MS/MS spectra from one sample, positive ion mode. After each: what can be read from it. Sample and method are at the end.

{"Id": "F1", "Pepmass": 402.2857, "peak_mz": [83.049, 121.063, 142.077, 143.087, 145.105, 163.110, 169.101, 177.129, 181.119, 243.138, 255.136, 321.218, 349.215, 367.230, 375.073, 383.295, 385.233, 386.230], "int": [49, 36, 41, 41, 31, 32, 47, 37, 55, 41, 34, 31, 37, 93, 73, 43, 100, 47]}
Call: Low-mass fragments fit 169.101 C13H13+. No confident formula. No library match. Observed at 2.9 min.

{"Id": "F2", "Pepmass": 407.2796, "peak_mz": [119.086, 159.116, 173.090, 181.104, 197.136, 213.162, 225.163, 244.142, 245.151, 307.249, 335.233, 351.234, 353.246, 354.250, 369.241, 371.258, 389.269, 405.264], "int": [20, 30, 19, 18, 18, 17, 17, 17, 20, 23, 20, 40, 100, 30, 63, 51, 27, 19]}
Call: [M+H]+ of C24H38O5; probably 3-alpha-7-beta-12-keto, CC(CCC(=O)O)C1CCC2C3C(O)CC4CC(O)CCC4(C)C3CC(=O)C12C or a near isomer. Observed at 3.1 min.

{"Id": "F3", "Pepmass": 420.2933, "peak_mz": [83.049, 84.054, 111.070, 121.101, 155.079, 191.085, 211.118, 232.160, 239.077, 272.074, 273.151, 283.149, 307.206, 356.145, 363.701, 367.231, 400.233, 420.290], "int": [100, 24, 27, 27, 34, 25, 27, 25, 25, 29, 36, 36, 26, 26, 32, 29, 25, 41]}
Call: Low-mass fragments fit 121.101 C9H13+. No confident formula. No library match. Observed at 2.7 min.

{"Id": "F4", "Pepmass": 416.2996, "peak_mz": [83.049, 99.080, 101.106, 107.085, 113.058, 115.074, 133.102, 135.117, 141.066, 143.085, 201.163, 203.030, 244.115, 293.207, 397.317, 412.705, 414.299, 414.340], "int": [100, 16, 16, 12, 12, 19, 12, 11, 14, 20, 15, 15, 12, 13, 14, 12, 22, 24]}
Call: Ion formula probably C22H42NO6+. Observed at 2.9 min.
Fragment ions: 83.049 C5H7O+ | 99.080 C6H11O+ | 107.085 C8H11+ | 113.058 C6H9O2+ | 115.074 C6H11O2+ | 135.117 C10H15+ | 143.085 C11H11+ | 201.163 C15H21+

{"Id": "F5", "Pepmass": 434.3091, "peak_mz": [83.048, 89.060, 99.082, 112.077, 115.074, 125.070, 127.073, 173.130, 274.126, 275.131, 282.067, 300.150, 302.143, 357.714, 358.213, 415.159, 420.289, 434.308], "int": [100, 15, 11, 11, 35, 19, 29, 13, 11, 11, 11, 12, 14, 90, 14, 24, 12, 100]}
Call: Low-mass fragments fit 112.077 C6H10NO+, 89.060 C4H9O2+. No confident formula. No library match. Observed at 2.7 min.

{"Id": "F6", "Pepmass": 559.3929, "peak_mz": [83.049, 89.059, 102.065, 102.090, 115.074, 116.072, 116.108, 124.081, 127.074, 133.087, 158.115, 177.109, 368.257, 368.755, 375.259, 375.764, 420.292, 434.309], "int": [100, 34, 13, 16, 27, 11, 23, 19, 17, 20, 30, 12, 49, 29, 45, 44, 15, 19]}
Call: Low-mass fragments fit 102.065 C3H8N3O+, 89.059 C4H9O2+. Commonly read as 89.059 (polyethylene glycol unit), though other structures fit. No confident formula. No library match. Observed at 2.8 min.

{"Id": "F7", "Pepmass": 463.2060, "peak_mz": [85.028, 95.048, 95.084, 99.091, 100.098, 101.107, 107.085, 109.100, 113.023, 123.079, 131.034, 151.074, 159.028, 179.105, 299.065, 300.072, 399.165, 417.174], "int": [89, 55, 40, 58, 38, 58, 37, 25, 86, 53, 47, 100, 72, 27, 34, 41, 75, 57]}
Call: Low-mass fragments fit 113.023 C5H5O3+, 107.085 C8H11+, 101.107 C5H13N2+, 99.091 C5H11N2+, 85.028 C4H5O2+. No confident formula. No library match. Observed at 2.8 min.

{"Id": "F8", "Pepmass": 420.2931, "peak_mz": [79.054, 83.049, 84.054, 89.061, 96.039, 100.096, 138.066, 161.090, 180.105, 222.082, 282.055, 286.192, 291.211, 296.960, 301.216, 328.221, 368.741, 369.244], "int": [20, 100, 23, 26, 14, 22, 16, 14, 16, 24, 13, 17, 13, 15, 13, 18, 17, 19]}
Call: Low-mass fragments fit 79.054 C6H7+. No confident formula. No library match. Observed at 2.7 min.

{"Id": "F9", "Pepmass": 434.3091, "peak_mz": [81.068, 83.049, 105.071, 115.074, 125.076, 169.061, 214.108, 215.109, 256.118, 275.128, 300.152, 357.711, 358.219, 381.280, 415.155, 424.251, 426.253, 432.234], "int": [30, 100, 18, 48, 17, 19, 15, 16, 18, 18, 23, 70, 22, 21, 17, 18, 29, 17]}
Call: No confident formula. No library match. Observed at 2.7 min.

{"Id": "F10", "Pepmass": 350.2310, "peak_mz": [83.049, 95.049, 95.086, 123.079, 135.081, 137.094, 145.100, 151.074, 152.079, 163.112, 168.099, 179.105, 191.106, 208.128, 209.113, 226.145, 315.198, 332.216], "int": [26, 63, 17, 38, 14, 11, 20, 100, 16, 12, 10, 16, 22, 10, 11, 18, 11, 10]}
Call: Ion formula C20H32NO4+; adduct and structure open. Observed at 2.7 min.
Fragment ions: 83.049 C5H7O+ | 95.049 C6H7O+ | 95.086 C7H11+ | 123.079 C8H11O+ | 135.081 C9H11O+ | 145.100 C11H13+ | 163.112 C11H15O+ | 179.105 C11H15O2+ | 191.106 C12H15O2+ | 226.145 C12H20NO3+

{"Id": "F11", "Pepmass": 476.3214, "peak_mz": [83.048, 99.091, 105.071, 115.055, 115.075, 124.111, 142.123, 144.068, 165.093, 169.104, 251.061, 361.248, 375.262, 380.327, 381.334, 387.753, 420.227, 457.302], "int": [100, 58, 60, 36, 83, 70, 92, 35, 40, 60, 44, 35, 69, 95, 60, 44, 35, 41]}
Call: Low-mass fragments fit 142.123 C8H16NO+, 99.091 C5H11N2+. No confident formula. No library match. Observed at 2.8 min.

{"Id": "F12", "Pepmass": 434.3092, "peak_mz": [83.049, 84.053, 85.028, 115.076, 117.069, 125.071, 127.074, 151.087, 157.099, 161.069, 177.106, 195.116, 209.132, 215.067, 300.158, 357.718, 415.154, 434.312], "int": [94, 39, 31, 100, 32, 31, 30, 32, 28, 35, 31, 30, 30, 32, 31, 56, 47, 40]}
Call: Low-mass fragments fit 117.069 C9H9+, 115.076 C6H11O2+. No confident formula. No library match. Observed at 2.7 min.

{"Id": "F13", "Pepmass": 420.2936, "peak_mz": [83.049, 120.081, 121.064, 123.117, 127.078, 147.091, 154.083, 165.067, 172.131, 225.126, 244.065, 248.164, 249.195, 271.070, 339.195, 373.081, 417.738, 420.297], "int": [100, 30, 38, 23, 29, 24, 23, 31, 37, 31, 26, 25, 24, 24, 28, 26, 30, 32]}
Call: Low-mass fragments fit 147.091 C9H11N2+, 123.117 C9H15+, 120.081 C8H10N+. Commonly read as 120.081 (phenylalanine immonium), though other structures fit. No confident formula. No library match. Observed at 2.7 min.

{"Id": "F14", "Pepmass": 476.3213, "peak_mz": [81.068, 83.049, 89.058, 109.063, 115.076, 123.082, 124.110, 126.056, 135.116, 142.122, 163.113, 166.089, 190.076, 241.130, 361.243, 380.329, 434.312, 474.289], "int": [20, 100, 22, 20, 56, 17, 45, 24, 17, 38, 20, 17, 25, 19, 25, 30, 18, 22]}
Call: Mass differences fit C2H2O to 434.312. Low-mass fragments fit 135.116 C10H15+, 115.076 C6H11O2+. No confident formula. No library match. Observed at 2.8 min.

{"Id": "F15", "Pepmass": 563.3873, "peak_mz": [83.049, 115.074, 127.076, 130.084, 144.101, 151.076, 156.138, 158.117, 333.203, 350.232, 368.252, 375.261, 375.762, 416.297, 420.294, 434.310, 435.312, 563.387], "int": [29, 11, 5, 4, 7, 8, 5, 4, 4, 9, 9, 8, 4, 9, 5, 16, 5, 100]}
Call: Low-mass fragments fit 127.076 C7H11O2+. No confident formula. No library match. Observed at 2.7 min.

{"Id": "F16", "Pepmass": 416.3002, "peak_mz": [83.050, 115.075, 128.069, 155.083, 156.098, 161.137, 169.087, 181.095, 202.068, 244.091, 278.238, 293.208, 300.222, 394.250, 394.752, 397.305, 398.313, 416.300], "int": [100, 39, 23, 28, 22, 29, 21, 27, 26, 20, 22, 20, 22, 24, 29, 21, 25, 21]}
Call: Low-mass fragments fit 83.050 C5H7O+. No confident formula. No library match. Observed at 2.8 min.

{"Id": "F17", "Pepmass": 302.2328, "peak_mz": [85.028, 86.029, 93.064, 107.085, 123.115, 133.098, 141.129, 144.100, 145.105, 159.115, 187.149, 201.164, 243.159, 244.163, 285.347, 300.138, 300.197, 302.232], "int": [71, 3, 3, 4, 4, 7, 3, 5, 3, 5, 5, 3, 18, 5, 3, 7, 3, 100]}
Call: Ion formula probably C16H32NO4+. Class: Fatty Acyls. Observed at 2.9 min.
Fragment ions: 85.028 C4H5O2+ | 107.085 C8H11+ | 187.149 C14H19+ | 243.159 C13H23O4+ | 302.232 precursor

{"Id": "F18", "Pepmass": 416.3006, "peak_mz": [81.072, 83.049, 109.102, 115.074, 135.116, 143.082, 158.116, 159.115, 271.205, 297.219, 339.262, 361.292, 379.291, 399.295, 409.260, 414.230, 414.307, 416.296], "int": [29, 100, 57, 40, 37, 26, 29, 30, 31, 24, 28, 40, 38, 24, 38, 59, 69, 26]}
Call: Low-mass fragments fit 135.116 C10H15+, 109.102 C8H13+. No confident formula. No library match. Observed at 2.9 min.

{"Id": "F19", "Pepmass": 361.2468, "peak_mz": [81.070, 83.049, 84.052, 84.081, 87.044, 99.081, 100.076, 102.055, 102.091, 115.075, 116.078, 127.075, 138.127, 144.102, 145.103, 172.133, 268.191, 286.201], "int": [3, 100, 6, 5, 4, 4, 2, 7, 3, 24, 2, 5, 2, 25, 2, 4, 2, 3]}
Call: Low-mass fragments fit 144.102 C7H14NO2+, 102.055 C4H8NO2+, 84.081 C5H10N+. Candidate ion formulas, none certain: C21H33N2O3+ 0.27. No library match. Observed at 3.0 min.

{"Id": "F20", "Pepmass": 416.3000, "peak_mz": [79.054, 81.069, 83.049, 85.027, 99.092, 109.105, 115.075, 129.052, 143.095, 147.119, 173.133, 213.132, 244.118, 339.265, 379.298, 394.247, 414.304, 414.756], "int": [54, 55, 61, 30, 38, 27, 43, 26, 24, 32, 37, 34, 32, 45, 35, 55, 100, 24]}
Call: Low-mass fragments fit 173.133 C13H17+, 99.092 C5H11N2+, 81.069 C6H9+, 79.054 C6H7+. No confident formula. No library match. Observed at 2.9 min.

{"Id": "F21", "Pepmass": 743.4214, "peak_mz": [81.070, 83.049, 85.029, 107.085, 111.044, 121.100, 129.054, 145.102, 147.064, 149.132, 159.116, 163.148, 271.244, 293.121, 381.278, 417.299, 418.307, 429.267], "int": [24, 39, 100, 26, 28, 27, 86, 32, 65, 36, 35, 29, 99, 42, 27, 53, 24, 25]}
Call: Likely formula C38H62O14 ([M+H]+, ion C38H63O14+). Class: Prenol lipids. Observed at 3.2 min.
Fragment ions: 81.070 C6H9+ | 83.049 C5H7O+ | 85.029 C4H5O2+ | 107.085 C8H11+ | 111.044 C6H7O2+ | 129.054 C6H9O3+ | 145.102 C11H13+ | 147.064 C6H11O4+ | 149.132 C11H17+ | 159.116 C12H15+ | 163.148 C12H19+ | 293.121 C12H21O8+ | 381.278 C26H37O2+ | 417.299 C26H41O4+ | 418.307 C26H42O4+• | 429.267 C19H41O10+

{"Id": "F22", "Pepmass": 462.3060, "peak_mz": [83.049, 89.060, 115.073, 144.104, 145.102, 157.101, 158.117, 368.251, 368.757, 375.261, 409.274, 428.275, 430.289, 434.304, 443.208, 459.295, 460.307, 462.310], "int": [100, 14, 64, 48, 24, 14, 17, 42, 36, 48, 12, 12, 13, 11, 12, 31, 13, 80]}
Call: Low-mass fragments fit 157.101 C12H13+, 89.060 C4H9O2+. No confident formula. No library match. Observed at 2.9 min.

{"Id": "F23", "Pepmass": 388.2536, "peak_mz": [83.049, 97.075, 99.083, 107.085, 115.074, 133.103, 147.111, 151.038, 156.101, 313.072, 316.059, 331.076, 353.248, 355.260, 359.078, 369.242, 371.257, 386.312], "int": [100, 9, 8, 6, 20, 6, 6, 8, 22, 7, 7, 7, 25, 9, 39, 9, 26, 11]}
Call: Low-mass fragments fit 107.085 C8H11+. No confident formula. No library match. Observed at 3.1 min.

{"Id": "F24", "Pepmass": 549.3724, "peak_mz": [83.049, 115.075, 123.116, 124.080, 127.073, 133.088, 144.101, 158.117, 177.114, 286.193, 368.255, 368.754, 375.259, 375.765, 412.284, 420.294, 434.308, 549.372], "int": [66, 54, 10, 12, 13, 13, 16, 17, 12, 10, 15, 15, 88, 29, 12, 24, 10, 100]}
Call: Low-mass fragments fit 123.116 C9H15+. No confident formula. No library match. Observed at 2.8 min.

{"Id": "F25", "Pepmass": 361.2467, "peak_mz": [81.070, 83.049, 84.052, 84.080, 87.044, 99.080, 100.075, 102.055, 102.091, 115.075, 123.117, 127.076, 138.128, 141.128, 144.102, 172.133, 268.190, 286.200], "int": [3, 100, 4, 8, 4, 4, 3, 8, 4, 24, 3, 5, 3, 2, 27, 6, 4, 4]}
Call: Low-mass fragments fit 102.055 C4H8NO2+, 84.080 C5H10N+. Candidate ion formulas, none certain: C21H33N2O3+ 0.17. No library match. Observed at 3.1 min.

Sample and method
Organism or sample type: Homo sapiens
Instrument: maXis
Material: feces (swab extract)
Extract: 90% ethanol
Title: AMG 500 09202016
